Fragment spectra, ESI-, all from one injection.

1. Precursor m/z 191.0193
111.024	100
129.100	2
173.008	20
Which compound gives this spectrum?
Ion formula C6H7O7-; adduct and structure open. A better scan would help confirm this. Some main peaks are unassigned, so the spectrum may be mixed. Retention 9.5 min. CE 35.

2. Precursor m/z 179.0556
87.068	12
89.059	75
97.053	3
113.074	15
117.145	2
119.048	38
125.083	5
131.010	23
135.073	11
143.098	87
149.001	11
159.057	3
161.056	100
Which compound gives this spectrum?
Ion formula probably C6H11O6-. This ion alone may not settle the call. Some main peaks are unassigned, so the spectrum may be mixed. Retention 9.6 min. CE 35.

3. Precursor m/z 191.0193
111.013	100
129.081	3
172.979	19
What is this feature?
Ion formula C6H7O7-; adduct and structure open. A better scan would help confirm this. Some main peaks are unassigned, so the spectrum may be mixed. Retention 9.6 min. CE 35.

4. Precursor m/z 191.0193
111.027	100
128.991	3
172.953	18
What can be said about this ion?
Ion formula probably C6H7O7-. A better scan would help confirm this. Some main peaks are unassigned, so the spectrum may be mixed. Retention 9.6 min. CE 35.

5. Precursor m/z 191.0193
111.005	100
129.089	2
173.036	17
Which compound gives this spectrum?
Ion formula probably C6H7O7-. Some main peaks are unassigned, so the spectrum may be mixed. Retention 9.6 min. CE 35.

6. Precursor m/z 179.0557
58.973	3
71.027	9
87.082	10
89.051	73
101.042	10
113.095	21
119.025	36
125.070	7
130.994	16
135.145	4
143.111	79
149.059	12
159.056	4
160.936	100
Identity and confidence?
Ion formula probably C6H11O6-. This ion alone may not settle the call. Some main peaks are unassigned, so the spectrum may be mixed. Retention 9.6 min. CE 35.

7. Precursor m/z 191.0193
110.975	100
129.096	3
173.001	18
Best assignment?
Reads as inorganic or metal-containing ion. Retention 9.7 min. CE 35.

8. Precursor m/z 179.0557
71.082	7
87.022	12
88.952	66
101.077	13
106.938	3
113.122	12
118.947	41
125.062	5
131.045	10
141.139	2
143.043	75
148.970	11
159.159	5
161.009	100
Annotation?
Ion formula C6H11O6-; adduct and structure open. This ion alone may not settle the call. Some main peaks are unassigned, so the spectrum may be mixed. Retention 9.7 min. CE 35.

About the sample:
Listed for the study as a whole: Jatropha curcas, blank sample
MS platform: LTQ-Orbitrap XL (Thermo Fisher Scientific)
This injection: isolate: KDRI2022_SE15_JC0003; organism: Jatropha curcas; dev stage: stage 3
Dataset: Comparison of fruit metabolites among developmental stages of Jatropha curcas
